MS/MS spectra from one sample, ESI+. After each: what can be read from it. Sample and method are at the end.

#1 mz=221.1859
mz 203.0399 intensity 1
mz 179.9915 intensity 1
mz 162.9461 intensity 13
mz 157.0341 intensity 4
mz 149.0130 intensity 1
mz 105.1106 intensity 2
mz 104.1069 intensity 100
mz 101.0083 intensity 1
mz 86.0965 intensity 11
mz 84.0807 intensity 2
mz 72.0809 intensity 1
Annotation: Formula candidates: C10H25N2O3+ 0.43. Low-mass fragments fit 104.1069 C5H14NO+, 86.0965 C5H12N+. Commonly read as 104.1069 (choline), though other structures fit. Retention time: 0.3 min.

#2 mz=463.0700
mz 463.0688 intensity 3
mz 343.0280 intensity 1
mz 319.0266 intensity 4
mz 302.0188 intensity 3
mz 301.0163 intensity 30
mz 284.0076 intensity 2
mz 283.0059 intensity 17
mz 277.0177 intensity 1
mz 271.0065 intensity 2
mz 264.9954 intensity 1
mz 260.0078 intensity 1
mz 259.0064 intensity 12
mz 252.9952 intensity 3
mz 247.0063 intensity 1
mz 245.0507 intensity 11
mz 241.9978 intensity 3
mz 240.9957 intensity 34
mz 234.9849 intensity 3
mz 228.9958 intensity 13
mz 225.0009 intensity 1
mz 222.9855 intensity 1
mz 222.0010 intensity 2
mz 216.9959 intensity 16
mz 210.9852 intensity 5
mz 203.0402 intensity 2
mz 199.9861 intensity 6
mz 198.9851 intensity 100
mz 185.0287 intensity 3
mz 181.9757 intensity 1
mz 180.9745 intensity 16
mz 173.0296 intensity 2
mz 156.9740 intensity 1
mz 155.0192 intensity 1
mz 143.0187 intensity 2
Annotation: Losses from the precursor: C6H10O5 to 301.0163, C6H12O6 to 283.0059. Retention time: 0.3 min.

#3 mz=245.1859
mz 245.1857 intensity 100 [C12H25N2O3+ (precursor)]
mz 228.1224 intensity 7
mz 200.1280 intensity 19 [C10H18NO3+ (loss of C2H7N)]
mz 189.1600 intensity 3 [C9H21N2O2+ (loss of C3H4O)]
mz 186.1123 intensity 9 [C9H16NO3+ (loss of C3H9N)]
mz 185.0295 intensity 7
mz 182.1172 intensity 6 [C10H16NO2+ (loss of C2H9NO)]
mz 182.0810 intensity 3
mz 174.0397 intensity 18
mz 173.0295 intensity 5
mz 168.1021 intensity 3 [C9H14NO2+ (loss of C3H11NO)]
mz 155.0186 intensity 6
mz 143.0187 intensity 3
mz 142.1226 intensity 3 [C8H16NO+ (loss of C4H9NO2)]
mz 140.1068 intensity 10 [C8H14NO+ (loss of C4H11NO2)]
mz 134.0597 intensity 3 [C8H8NO+ (loss of C4H17NO2)]
mz 133.0318 intensity 4
mz 131.0576 intensity 4
mz 130.0862 intensity 28 [C6H12NO2+ (loss of C6H13NO)]
mz 128.0340 intensity 5 [C5H6NO3+ (loss of C7H19N)]
mz 119.0188 intensity 5
mz 116.0704 intensity 4 [C5H10NO2+ (loss of C7H15NO)]
mz 108.0443 intensity 3 [C6H6NO+ (loss of C6H19NO2)]
mz 102.0549 intensity 4 [C4H8NO2+ (loss of C8H17NO)]
mz 97.0282 intensity 3 [C5H5O2+ (loss of C7H20N2O)]
mz 86.0964 intensity 13 [C5H12N+ (loss of C7H13NO3)]
mz 86.0600 intensity 4 [C4H8NO+ (loss of C8H17NO2)]
mz 85.0285 intensity 4 [C4H5O2+ (loss of C8H20N2O)]
mz 84.0808 intensity 31 [C5H10N+ (loss of C7H15NO3)]
mz 84.0444 intensity 5 [C4H6NO+ (loss of C8H19NO2)]
mz 81.0336 intensity 4 [C5H5O+ (loss of C7H20N2O2)]
mz 74.0602 intensity 3 [C3H8NO+ (loss of C9H17NO2)]
mz 73.0286 intensity 4 [C3H5O2+ (loss of C9H20N2O)]
mz 72.0810 intensity 4 [C4H10N+ (loss of C8H15NO3)]
mz 70.0654 intensity 10 [C4H8N+ (loss of C8H17NO3)]
mz 60.0812 intensity 6 [C3H10N+ (loss of C9H15NO3)]
Annotation: Tentative composition C12H25N2O3+. Confidence 0.70. Retention time: 0.4 min.

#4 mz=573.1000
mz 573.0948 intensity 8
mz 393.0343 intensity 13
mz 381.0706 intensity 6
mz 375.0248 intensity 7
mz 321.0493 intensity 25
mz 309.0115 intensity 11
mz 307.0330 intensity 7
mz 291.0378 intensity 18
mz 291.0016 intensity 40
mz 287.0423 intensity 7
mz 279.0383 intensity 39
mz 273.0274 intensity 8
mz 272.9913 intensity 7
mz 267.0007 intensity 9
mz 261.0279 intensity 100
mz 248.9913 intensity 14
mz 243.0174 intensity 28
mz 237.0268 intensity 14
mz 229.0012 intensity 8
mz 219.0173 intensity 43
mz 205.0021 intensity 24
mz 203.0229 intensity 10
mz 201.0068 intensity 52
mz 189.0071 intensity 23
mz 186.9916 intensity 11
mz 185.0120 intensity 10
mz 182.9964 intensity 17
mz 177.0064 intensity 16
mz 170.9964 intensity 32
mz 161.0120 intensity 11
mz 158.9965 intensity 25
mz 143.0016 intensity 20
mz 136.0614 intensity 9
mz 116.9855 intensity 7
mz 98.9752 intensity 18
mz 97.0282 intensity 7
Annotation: Low-mass fragments fit 136.0614 C5H6N5+, 97.0282 C5H5O2+. Retention time: 0.4 min.

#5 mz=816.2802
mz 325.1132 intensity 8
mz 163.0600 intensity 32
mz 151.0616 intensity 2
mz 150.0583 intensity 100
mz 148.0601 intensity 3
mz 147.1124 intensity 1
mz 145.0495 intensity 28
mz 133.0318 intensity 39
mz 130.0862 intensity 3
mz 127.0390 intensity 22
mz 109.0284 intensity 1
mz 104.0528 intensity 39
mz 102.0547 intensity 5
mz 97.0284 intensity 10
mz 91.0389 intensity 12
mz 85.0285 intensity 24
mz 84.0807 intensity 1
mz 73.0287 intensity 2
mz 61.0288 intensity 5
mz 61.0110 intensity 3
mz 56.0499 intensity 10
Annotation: Low-mass fragments fit 163.0600 C6H11O5+, 145.0495 C6H9O4+, 127.0390 C6H7O3+, 97.0284 C5H5O2+, 91.0389 C3H7O3+, 85.0285 C4H5O2+, 61.0288 C2H5O2+, 56.0499 C3H6N+. Commonly read as 163.0600 (hexose oxonium), though other structures fit. Retention time: 0.4 min.

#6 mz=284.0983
mz 267.1335 intensity 2
mz 267.0973 intensity 1
mz 266.1333 intensity 1
mz 266.1040 intensity 2
mz 265.1295 intensity 8
mz 248.1030 intensity 2
mz 206.0810 intensity 2
mz 169.0970 intensity 3
mz 164.0703 intensity 1
mz 162.0909 intensity 4
mz 156.0771 intensity 2
mz 153.0409 intensity 12 [C5H5N4O2+ (loss of C5H9NO3)]
mz 152.0567 intensity 100 [C5H6N5O+ (loss of C5H8O4)]
mz 141.1025 intensity 3
mz 136.0756 intensity 4
mz 136.0618 intensity 4
mz 134.0963 intensity 5
mz 130.0863 intensity 3
mz 126.0549 intensity 2
mz 122.0684 intensity 5
mz 121.0647 intensity 7
mz 116.0708 intensity 3
mz 112.0869 intensity 8 [C5H10N3+ (loss of C5H4N2O5)]
mz 110.0711 intensity 4 [C5H8N3+ (loss of C5H6N2O5)]
mz 108.0445 intensity 2
mz 97.0286 intensity 2
mz 95.0604 intensity 2
mz 94.0650 intensity 2
mz 87.0442 intensity 2
mz 86.0966 intensity 1
mz 85.0284 intensity 3
mz 84.0809 intensity 10 [C5H10N+]
mz 84.0442 intensity 2
mz 82.0653 intensity 1
mz 72.0810 intensity 8 [C4H10N+]
mz 70.0654 intensity 28 [C4H8N+]
Annotation: [M+H]+ of C10H13N5O5; best candidate, uncertain: Guanosine, Nc1nc2c(ncn2C2OC(CO)C(O)C2O)c(=O)[nH]1. Confidence 0.64. Retention time: 0.4 min.
Structure candidates for C10H13N5O5 [M+H]+, most likely first: Guanosine, Nc1nc2c(ncn2C2OC(CO)C(O)C2O)c(=O)[nH]1: 64%; something else: 36%

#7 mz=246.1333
mz 231.1416 intensity 6
mz 230.1385 intensity 100
mz 230.1036 intensity 31
mz 229.1262 intensity 5
mz 212.0916 intensity 7 [C10H14NO4+ (loss of CH6O)]
mz 202.1074 intensity 8 [C9H16NO4+ (loss of C2H4O)]
mz 201.1309 intensity 11
mz 194.0815 intensity 7 [C10H12NO3+ (loss of CH8O2)]
mz 184.0971 intensity 7 [C9H14NO3+ (loss of C2H6O2)]
mz 182.0810 intensity 19 [C9H12NO3+ (loss of C2H8O2)]
mz 164.0710 intensity 6 [C9H10NO2+ (loss of C2H10O3)]
mz 148.0606 intensity 7 [C5H10NO4+ (loss of C6H10O)]
mz 130.0862 intensity 5 [C6H12NO2+ (loss of C5H8O3)]
mz 128.0704 intensity 10 [C6H10NO2+ (loss of C5H10O3)]
mz 127.0390 intensity 10 [C6H7O3+ (loss of C5H13NO2)]
mz 126.0549 intensity 7 [C6H8NO2+ (loss of C5H12O3)]
mz 118.0863 intensity 8 [C5H12NO2+ (loss of C6H8O3)]
mz 116.0705 intensity 24 [C5H10NO2+ (loss of C6H10O3)]
mz 104.1070 intensity 10 [C5H14NO+ (loss of C6H6O4)]
mz 104.0706 intensity 7 [C4H10NO2+ (loss of C7H10O3)]
mz 102.0548 intensity 5 [C4H8NO2+ (loss of C7H12O3)]
mz 99.0439 intensity 5 [C5H7O2+ (loss of C6H13NO3)]
mz 98.0963 intensity 17 [C6H12N+ (loss of C5H8O5)]
mz 98.0600 intensity 43 [C5H8NO+ (loss of C6H12O4)]
mz 97.0284 intensity 15 [C5H5O2+ (loss of C6H15NO3)]
mz 96.0444 intensity 6 [C5H6NO+ (loss of C6H14O4)]
mz 87.0441 intensity 29 [C4H7O2+ (loss of C7H13NO3)]
mz 86.0965 intensity 58 [C5H12N+ (loss of C6H8O5)]
mz 86.0601 intensity 18 [C4H8NO+ (loss of C7H12O4)]
mz 85.0286 intensity 9 [C4H5O2+ (loss of C7H15NO3)]
mz 84.0809 intensity 17 [C5H10N+ (loss of C6H10O5)]
mz 84.0445 intensity 9 [C4H6NO+ (loss of C7H14O4)]
mz 81.0335 intensity 10 [C5H5O+ (loss of C6H15NO4)]
mz 72.0810 intensity 21 [C4H10N+ (loss of C7H10O5)]
mz 70.0654 intensity 16 [C4H8N+ (loss of C7H12O5)]
mz 69.0339 intensity 5 [C4H5O+ (loss of C7H15NO4)]
Annotation: Composition C11H20NO5+; not identified further. Confidence 0.99. Retention time: 0.4 min.

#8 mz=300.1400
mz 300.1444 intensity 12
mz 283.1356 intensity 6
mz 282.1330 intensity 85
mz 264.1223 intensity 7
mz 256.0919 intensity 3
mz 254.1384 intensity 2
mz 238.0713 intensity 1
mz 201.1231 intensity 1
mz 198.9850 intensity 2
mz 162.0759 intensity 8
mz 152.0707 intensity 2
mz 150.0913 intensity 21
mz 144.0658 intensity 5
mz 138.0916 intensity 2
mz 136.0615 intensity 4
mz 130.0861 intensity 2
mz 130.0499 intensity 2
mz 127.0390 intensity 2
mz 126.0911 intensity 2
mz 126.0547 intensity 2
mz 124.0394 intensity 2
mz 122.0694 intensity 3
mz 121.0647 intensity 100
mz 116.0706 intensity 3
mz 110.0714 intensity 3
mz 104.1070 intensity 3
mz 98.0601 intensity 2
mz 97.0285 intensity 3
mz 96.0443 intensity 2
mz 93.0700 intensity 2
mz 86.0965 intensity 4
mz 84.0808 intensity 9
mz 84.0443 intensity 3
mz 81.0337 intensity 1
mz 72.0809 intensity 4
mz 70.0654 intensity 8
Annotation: Low-mass fragments fit 150.0913 C9H12NO+, 144.0658 C6H10NO3+, 121.0647 C8H9O+, 84.0808 C5H10N+, 70.0654 C4H8N+. Retention time: 0.4 min.

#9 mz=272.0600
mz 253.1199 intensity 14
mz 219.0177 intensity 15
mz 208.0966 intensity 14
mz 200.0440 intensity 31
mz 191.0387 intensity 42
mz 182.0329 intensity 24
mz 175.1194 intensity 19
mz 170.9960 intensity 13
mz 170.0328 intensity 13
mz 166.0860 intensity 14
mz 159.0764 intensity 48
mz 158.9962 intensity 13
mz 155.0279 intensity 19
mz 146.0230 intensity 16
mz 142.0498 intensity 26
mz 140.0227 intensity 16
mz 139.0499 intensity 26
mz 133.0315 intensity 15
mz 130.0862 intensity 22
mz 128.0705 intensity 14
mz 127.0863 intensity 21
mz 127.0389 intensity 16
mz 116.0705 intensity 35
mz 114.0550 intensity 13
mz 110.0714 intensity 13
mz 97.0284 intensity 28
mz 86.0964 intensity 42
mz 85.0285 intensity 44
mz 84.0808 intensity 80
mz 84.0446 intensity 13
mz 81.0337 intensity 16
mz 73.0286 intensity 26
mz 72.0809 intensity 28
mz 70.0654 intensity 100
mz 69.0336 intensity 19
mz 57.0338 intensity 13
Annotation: [M+H]+ of C13H15Cl2NO; best candidate, uncertain: Clorgiline, C#CCN(C)CCCOc1ccc(Cl)cc1Cl. Much of the strong signal is not assigned to this ion. Retention time: 0.5 min.

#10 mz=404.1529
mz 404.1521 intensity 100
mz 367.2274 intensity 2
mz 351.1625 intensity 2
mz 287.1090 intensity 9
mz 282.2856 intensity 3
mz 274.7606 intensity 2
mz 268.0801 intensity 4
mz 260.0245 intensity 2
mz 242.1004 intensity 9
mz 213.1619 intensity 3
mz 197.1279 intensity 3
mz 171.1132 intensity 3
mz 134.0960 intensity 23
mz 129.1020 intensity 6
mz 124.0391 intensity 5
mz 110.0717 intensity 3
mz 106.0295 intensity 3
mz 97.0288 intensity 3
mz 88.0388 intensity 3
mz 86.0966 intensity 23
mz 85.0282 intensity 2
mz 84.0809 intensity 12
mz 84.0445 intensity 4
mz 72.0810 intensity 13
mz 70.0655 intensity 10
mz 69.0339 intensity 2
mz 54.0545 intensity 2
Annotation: Losses from the precursor: C6H10O5 to 242.1004. Low-mass fragments fit 134.0960 C9H12N+, 129.1020 C6H13N2O+, 124.0391 C6H6NO2+, 97.0288 C5H5O2+, 88.0388 C3H6NO2+, 86.0966 C5H12N+, 85.0282 C4H5O2+, 84.0809 C5H10N+, 84.0445 C4H6NO+, 72.0810 C4H10N+, 70.0655 C4H8N+, 69.0339 C4H5O+. Commonly read as 86.0966 (leucine or isoleucine immonium), 84.0809 (lysine or pipecolate immonium), 84.0445 (glutamate or glutamine fragment), though other structures fit. Retention time: 0.6 min.

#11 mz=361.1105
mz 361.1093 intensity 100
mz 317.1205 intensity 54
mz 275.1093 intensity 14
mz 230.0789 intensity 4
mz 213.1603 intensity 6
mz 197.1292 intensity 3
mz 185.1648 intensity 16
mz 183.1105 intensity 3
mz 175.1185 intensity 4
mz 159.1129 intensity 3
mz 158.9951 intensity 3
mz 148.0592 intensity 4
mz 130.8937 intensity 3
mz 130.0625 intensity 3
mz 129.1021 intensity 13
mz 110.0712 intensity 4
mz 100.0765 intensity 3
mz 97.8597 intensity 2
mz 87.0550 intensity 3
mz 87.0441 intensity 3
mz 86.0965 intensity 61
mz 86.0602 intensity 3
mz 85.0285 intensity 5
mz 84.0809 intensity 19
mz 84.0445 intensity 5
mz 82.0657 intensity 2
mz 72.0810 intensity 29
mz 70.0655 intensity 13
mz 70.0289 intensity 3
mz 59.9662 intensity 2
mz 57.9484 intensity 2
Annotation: Losses from the precursor: CO2 to 317.1205, C3H2O3 to 275.1093. Low-mass fragments fit 129.1021 C6H13N2O+, 110.0712 C5H8N3+, 87.0550 C3H7N2O+, 87.0441 C4H7O2+, 86.0965 C5H12N+, 86.0602 C4H8NO+, 85.0285 C4H5O2+, 84.0809 C5H10N+, 84.0445 C4H6NO+, 72.0810 C4H10N+, 70.0655 C4H8N+. Commonly read as 86.0965 (leucine or isoleucine immonium), 84.0809 (lysine or pipecolate immonium), 70.0655 (proline immonium), though other structures fit. Retention time: 0.6 min.

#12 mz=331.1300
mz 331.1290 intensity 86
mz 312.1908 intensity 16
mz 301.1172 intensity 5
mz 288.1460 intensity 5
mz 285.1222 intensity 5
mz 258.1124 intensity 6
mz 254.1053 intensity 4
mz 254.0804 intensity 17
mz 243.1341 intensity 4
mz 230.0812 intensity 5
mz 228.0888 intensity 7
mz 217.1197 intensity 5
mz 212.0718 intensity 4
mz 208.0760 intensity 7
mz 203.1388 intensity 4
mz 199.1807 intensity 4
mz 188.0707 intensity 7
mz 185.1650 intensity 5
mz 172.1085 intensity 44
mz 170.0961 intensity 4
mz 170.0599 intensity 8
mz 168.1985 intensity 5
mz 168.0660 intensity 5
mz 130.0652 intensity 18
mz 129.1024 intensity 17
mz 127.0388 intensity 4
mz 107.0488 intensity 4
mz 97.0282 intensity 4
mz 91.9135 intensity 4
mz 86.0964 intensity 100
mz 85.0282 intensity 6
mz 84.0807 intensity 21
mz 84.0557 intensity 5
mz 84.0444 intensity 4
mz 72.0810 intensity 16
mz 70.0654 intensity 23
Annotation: Low-mass fragments fit 168.0660 C8H10NO3+, 130.0652 C9H8N+, 129.1024 C6H13N2O+, 86.0964 C5H12N+, 85.0282 C4H5O2+, 84.0807 C5H10N+, 72.0810 C4H10N+, 70.0654 C4H8N+. Commonly read as 130.0652 (indole methylene), 86.0964 (leucine or isoleucine immonium), 84.0807 (lysine or pipecolate immonium), though other structures fit. Retention time: 0.7 min.

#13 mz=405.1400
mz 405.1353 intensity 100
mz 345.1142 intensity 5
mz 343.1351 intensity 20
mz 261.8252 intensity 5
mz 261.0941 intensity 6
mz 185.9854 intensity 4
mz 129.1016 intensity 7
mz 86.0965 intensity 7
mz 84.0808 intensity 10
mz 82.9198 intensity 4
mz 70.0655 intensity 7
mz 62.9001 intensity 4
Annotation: Low-mass fragments fit 86.0965 C5H12N+, 84.0808 C5H10N+, 70.0655 C4H8N+. Commonly read as 86.0965 (leucine or isoleucine immonium), 84.0808 (lysine or pipecolate immonium), 70.0655 (proline immonium), though other structures fit. Retention time: 0.7 min.

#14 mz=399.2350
mz 399.2345 intensity 100 [C17H31N6O5+ (precursor)]
mz 315.1331 intensity 52
mz 304.7881 intensity 8
mz 244.0951 intensity 8
mz 243.1686 intensity 8
mz 243.0177 intensity 8
mz 197.1293 intensity 22
mz 175.1190 intensity 29 [C6H15N4O2+]
mz 158.0923 intensity 47 [C6H12N3O2+]
mz 149.1560 intensity 6
mz 123.0527 intensity 6
mz 122.0600 intensity 13 [C7H8NO+]
mz 120.0806 intensity 12 [C8H10N+]
mz 116.0706 intensity 13 [C5H10NO2+]
mz 112.0866 intensity 11 [C5H10N3+]
mz 86.0964 intensity 26 [C5H12N+]
mz 84.0807 intensity 8 [C5H10N+]
mz 77.9645 intensity 6
mz 72.0811 intensity 7 [C4H10N+]
mz 70.0654 intensity 38 [C4H8N+]
mz 69.0703 intensity 5 [C5H9+]
mz 53.9142 intensity 5
Annotation: Likely formula C17H30N6O5 ([M+H]+, ion C17H31N6O5+). Confidence 0.90. Retention time: 0.8 min.
Structure candidates for C17H30N6O5 [M+H]+, most likely first: Pyroglutamylisoleucylarginine, CCC(C)C(NC(=O)C1CCC(=O)N1)C(=O)NC(CCCN=C(N)N)C(=O)O: 21%; CC(C)CC(NC(=O)C1CCC(=O)N1)C(=O)NC(CCCN=C(N)N)C(=O)O: 13%; something else: 66%

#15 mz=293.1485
mz 293.1485 intensity 71 [C15H21N2O4+ (precursor)]
mz 275.1739 intensity 2
mz 235.0796 intensity 3
mz 234.0760 intensity 100 [C12H12NO4+ (loss of C3H9N)]
mz 206.0811 intensity 41 [C11H12NO3+ (loss of C4H9NO)]
mz 204.1015 intensity 10 [C12H14NO2+ (loss of C3H7NO2)]
mz 182.0340 intensity 2
mz 162.0548 intensity 20 [C9H8NO2+ (loss of C6H13NO2)]
mz 148.0389 intensity 12 [C8H6NO2+ (loss of C7H15NO2)]
mz 147.0440 intensity 18 [C9H7O2+ (loss of C6H14N2O2)]
mz 136.0758 intensity 2
mz 130.0648 intensity 2
mz 120.0805 intensity 7 [C8H10N+ (loss of C7H11NO4)]
mz 102.0548 intensity 2
mz 95.0493 intensity 2
mz 87.0440 intensity 3
mz 86.0964 intensity 2
mz 84.0806 intensity 6 [C5H10N+]
mz 82.9577 intensity 1
mz 72.0810 intensity 6 [C4H10N+]
mz 70.0654 intensity 6 [C4H8N+]
mz 69.0335 intensity 1
mz 50.9754 intensity 1
Annotation: Tentative composition C15H21N2O4+. This scan alone may not settle the call. Confidence 0.54. Retention time: 0.8 min.

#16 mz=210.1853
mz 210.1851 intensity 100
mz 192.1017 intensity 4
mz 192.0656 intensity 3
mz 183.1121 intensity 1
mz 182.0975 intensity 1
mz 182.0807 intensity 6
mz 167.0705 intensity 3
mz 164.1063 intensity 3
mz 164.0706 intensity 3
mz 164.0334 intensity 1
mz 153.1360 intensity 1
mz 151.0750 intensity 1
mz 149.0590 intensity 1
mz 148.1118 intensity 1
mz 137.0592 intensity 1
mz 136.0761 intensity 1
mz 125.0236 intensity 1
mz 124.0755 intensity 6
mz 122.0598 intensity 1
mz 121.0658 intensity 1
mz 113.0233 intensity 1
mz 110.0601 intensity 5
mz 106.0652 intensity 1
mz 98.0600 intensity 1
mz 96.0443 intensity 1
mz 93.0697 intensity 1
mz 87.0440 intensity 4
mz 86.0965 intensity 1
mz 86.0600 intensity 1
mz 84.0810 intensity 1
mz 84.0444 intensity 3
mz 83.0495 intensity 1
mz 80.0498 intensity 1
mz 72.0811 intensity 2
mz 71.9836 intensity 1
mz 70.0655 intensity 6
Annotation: Tentative composition C13H24NO+. Retention time: 0.8 min.

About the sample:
Source given for the study: C57BL/6N
Acquired on: Q Exactive
Study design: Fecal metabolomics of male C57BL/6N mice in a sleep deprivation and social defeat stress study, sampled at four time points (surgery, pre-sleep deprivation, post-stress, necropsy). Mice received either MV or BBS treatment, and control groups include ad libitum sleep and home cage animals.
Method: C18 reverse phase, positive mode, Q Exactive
Latitude and longitude as deposited: 42.06 N, 87.67 W
Material: control food
Time: post stress
Extract: methanol-water (1:1)
Data set: ONR Primary - Stool
Repository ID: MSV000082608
